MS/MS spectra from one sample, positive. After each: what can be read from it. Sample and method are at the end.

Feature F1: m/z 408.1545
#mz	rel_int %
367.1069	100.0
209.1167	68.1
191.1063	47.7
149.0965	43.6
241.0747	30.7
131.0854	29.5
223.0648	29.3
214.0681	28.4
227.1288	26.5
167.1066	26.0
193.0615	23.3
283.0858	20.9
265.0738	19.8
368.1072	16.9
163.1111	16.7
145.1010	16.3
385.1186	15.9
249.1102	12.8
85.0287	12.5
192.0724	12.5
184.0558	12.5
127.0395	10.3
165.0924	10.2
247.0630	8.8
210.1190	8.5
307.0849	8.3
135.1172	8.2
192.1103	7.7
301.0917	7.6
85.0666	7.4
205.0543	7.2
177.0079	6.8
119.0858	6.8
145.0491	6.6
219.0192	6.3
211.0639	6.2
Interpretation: Fragments with one fitting formula: 149.0965 C10H13O+, 145.1010 C11H13+, 135.1172 C10H15+, 131.0854 C10H11+, 127.0395 C6H7O3+, 119.0858 C9H11+, 85.0287 C4H5O2+. Retention time: 192 s.

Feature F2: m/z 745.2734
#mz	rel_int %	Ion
285.1232	100.0	C16H17N2O3+
303.1327	97.1	C13H21NO7+•
204.0647	22.8	C9H8N4O2+•
286.1290	21.5
411.1169	19.5
304.1397	17.5	C13H22NO7+
301.1156	13.5	C11H17N4O6+
243.1115	10.6	C11H17NO5+•
339.1333	10.5	C19H19N2O4+
443.1506	7.5
444.1533	5.5
205.0703	5.2
Interpretation: Likely formula C38H40N4O12 ([M+H]+, ion C38H41N4O12+). Class: Tetrapyrroles and derivatives. Estimated probability 0.82. Retention time: 304 s.
Ranked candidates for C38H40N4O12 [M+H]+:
COC(=O)C1C(=O)c2c([nH]c(Cc3[nH]c(C=O)c(C)c3CCOC(=O)CC(=O)O)c2C)C1c1[nH]c(C=C2NC(=O)C(C3CO3)=C2C)c(C)c1CCC(=O)O (in silico): 0.19
none of these: 0.81

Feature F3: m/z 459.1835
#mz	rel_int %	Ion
415.1949	100.0	C18H32NaO9+ (loss of CO2)
459.1852	80.7	C19H32NaO11+ precursor
289.0546	35.8
373.1806	32.3
416.2014	21.7
245.0618	14.4
211.1294	12.8
163.0383	8.3	C9H7O3+
374.1835	6.7
269.1097	6.5
287.1139	6.3	C13H19O7+ (loss of C6H13NaO4)
271.0406	5.2
397.1896	4.9
245.1076	3.7
Interpretation: Likely formula C19H32O11 ([M+Na]+, ion C19H32NaO11+). A better scan would help confirm this. Estimated probability 0.88. Retention time: 208 s.

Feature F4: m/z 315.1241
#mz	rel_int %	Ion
149.0596	100.0	C9H9O2+ (loss of C9H10O3)
105.0333	21.0	C7H5O+
150.0627	17.6
106.0388	4.9
163.0399	3.7
283.0848	3.5
Interpretation: [M+H]+ of C18H18O5; best candidate, uncertain: Diethylene glycol dibenzoate, O=C(OCCOCCOC(=O)c1ccccc1)c1ccccc1. Estimated probability 0.69. Retention time: 279 s.
Ranked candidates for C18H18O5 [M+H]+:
Diethylene glycol dibenzoate, O=C(OCCOCCOC(=O)c1ccccc1)c1ccccc1: 0.69
none of these: 0.31

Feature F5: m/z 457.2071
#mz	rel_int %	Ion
287.0559	100.0
209.1535	61.6	C13H21O2+
191.1425	56.3	C13H19O+
133.1023	53.2	C10H13+
454.1761	35.4
173.1306	35.2
135.0814	21.6	C9H11O+
455.1813	18.3
257.0423	16.5
127.0392	16.1	C6H7O3+
177.0542	11.2	C10H9O3+
192.1496	10.5
163.0394	10.3	C9H7O3+
109.0645	8.4	C7H9O+
145.0486	7.9
97.0297	7.7
131.0879	7.6
159.0279	7.5
153.0941	7.3
147.1186	6.4
285.0384	6.1
163.1122	5.9	C11H15O+
135.1172	5.6	C10H15+
109.1014	5.5	C8H13+
Interpretation: Best ion formula, uncertain: C22H33O10+. Estimated probability 0.76. Retention time: 230 s.

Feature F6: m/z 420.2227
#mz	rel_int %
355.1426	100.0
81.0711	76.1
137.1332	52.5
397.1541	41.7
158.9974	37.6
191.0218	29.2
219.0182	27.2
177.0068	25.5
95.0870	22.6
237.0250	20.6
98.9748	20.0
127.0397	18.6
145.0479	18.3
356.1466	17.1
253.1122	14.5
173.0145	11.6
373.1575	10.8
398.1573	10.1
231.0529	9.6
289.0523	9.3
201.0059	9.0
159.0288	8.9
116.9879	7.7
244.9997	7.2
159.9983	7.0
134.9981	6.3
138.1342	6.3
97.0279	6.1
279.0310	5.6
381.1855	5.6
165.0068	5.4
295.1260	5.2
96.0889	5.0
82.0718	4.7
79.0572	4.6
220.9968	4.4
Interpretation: Best ion formula, uncertain: C19H34NO9+. Retention time: 306 s.

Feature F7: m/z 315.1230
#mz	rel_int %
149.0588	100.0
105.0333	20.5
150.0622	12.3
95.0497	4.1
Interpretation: The ion is C18H19O5+. A better scan would help confirm this. Retention time: 102 s.

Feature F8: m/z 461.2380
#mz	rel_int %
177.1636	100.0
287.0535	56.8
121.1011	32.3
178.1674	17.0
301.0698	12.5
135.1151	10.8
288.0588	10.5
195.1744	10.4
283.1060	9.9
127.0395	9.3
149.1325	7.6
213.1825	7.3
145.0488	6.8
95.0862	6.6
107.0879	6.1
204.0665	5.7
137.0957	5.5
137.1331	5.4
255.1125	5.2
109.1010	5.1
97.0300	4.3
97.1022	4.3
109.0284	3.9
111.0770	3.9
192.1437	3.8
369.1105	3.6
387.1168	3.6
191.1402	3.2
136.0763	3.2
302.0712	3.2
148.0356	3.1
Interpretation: Fragments with one fitting formula: 149.1325 C11H17+, 137.1331 C10H17+, 127.0395 C6H7O3+, 121.1011 C9H13+, 109.1010 C8H13+, 95.0862 C7H11+. Retention time: 257 s.

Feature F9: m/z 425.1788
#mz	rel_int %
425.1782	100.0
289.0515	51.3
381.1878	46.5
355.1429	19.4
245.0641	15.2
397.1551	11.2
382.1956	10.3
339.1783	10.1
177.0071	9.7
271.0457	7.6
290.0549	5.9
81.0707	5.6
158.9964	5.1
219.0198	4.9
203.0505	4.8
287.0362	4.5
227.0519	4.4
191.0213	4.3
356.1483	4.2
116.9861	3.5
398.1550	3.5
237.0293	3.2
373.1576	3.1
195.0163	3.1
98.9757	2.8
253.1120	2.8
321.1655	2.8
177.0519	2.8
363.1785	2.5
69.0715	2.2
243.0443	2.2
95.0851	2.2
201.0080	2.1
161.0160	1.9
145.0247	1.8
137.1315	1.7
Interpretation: Likely formula C19H30O9 ([M+Na]+, ion C19H30NaO9+). Retention time: 305 s.

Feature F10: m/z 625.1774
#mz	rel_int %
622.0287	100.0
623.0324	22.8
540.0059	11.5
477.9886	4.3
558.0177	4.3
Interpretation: The ion is C28H33O16+. Some main peaks are unassigned, so the spectrum may be mixed. Retention time: 230 s.

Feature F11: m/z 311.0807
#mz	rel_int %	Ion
156.0766	100.0	C6H10N3O2+ from *Nc1cc(OC)nc(OC)n1
156.0110	37.2	C6H6NO2S+ from *S(=O)(=O)c1ccc(N)cc1
108.0446	34.5	C6H6NO+
311.0804	18.2	C12H15N4O4S+ precursor
92.0499	17.6	C6H6N+ from *c1ccc(N)cc1
154.0609	10.9	C6H8N3O2+ from *Nc1cc(OC)nc(OC)n1
245.1032	10.6	C12H13N4O2+ (loss of H2O2S)
218.0220	7.8
155.0686	6.9
173.0587	6.6
157.0794	6.4
230.0792	4.8
141.0533	3.9
127.0499	3.5
110.0604	3.4
Interpretation: [M+H]+ of C12H14N4O4S, probably Sulfadimethoxine, COc1cc(NS(=O)(=O)c2ccc(N)cc2)nc(OC)n1. Class: Benzene and substituted derivatives. Estimated probability 0.79. Retention time: 263 s.
Ranked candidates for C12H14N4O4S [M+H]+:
Sulfadimethoxine, COc1cc(NS(=O)(=O)c2ccc(N)cc2)nc(OC)n1: 0.79
sulphamoprine, COc1cc(OC)nc(NS(=O)(=O)c2ccc(N)cc2)n1: 0.09
Sulfadoxine, COc1ncnc(NS(=O)(=O)c2ccc(N)cc2)c1OC: 0.05
none of these: 0.07

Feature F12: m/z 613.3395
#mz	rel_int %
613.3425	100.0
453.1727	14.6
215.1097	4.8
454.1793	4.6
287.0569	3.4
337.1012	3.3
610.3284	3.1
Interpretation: Best ion formula, uncertain: C26H54NaO14+. Another ion of the same compound would help confirm this. Retention time: 235 s.

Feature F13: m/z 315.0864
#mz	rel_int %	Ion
287.0546	100.0	C15H11O6+ (loss of C2H4)
315.0857	32.2	C17H15O6+ precursor
149.0600	14.3	C9H9O2+ (loss of C8H6O4)
288.0578	14.2
286.0479	11.7	C15H10O6+•
163.0395	7.3	C9H7O3+ (loss of C8H8O3)
105.0337	5.3	C7H5O+
269.0445	4.5	C15H9O5+ (loss of C2H6O)
Interpretation: Likely formula C17H14O6 ([M+H]+, ion C17H15O6+). Estimated probability 0.89. Retention time: 304 s.
Ranked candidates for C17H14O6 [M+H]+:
2-(3,4-dihydroxyphenyl)-7-ethoxy-5-hydroxychromen-4-one, CCOc1cc(O)c2c(=O)cc(-c3ccc(O)c(O)c3)oc2c1: 0.13
2-(3,4-dihydroxyphenyl)-5-ethoxy-7-hydroxychromen-4-one, CCOc1cc(O)cc2oc(-c3ccc(O)c(O)c3)cc(=O)c12: 0.10
2-(4-ethoxyphenyl)-5,6,7-trihydroxychromen-4-one, CCOc1ccc(-c2cc(=O)c3c(O)c(O)c(O)cc3o2)cc1: 0.05
2-(3-ethoxy-4-hydroxyphenyl)-5,7-dihydroxychromen-4-one, CCOc1cc(-c2cc(=O)c3c(O)cc(O)cc3o2)ccc1O: 0.04
none of these: 0.68

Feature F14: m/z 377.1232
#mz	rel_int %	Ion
201.0907	100.0	C13H13O2+ (loss of C6H8O6)
273.1110	28.8
227.1070	23.8	C15H15O2+ (loss of C4H6O6)
161.0604	17.6	C10H9O2+
232.0720	16.6
214.0628	14.8	C13H10O3+•
202.0942	13.2
187.0750	13.0	C12H11O2+ (loss of C7H10O6)
229.0858	12.6	C14H13O3+ (loss of C5H8O5)
186.0665	12.2
255.1005	12.2
189.0907	11.7	C12H13O2+ (loss of C7H8O6)
158.0722	10.7	C11H10O+•
188.0466	10.5	C11H8O3+•
175.0724	10.0
161.0956	9.4	C11H13O+
177.0911	9.3	C11H13O2+
203.1069	8.8	C13H15O2+ (loss of C6H6O6)
177.0553	8.6	C10H9O3+
159.0797	8.4	C11H11O+
191.0700	8.0	C11H11O3+ (loss of C8H10O5)
174.0681	7.8
215.0709	7.6	C13H11O3+ (loss of C6H10O5)
162.0665	7.6
199.0757	7.3	C13H11O2+ (loss of C6H10O6)
231.1018	7.1	C14H15O3+ (loss of C5H6O5)
169.0655	6.9	C12H9O+
173.0957	6.8	C12H13O+
190.0613	6.4
141.0696	6.4	C11H9+
213.0912	6.2	C14H13O2+ (loss of C5H8O6)
195.0813	6.2	C14H11O+ (loss of C5H10O7)
176.0449	6.1
87.0076	5.4	C3H3O3+
167.0836	4.8
144.0561	4.7
Interpretation: Likely formula C19H20O8 ([M+H]+, ion C19H21O8+). Estimated probability 0.78. Retention time: 269 s.

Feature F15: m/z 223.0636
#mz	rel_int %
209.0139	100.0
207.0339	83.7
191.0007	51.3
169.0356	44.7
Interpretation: Likely metal adduct ion. Estimated probability 0.67. Retention time: 329 s.

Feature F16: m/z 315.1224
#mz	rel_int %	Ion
149.0596	100.0	C9H9O2+ (loss of C9H10O3)
105.0343	35.5	C7H5O+
287.0549	15.5
150.0637	6.1
313.1984	5.0
163.0366	4.5
123.0404	4.1
286.0434	3.6
Interpretation: [M+H]+ of C18H18O5; best candidate, uncertain: Diethylene glycol dibenzoate, O=C(OCCOCCOC(=O)c1ccccc1)c1ccccc1. Estimated probability 0.67. Retention time: 312 s.
Ranked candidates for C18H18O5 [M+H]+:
Diethylene glycol dibenzoate, O=C(OCCOCCOC(=O)c1ccccc1)c1ccccc1: 0.67
none of these: 0.33

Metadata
Source given for the study: food metagenome
Instrument: maXis
Study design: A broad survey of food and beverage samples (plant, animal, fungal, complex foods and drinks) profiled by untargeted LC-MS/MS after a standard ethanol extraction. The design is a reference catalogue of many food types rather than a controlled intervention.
Material: Thyme
Setting: solid material, frozen
Food category: food_source_plant
Extract: ethanol-water (19:1)
Method: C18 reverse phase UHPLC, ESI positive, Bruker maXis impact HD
Study: GFOP - Food - Beverage - Data set 1
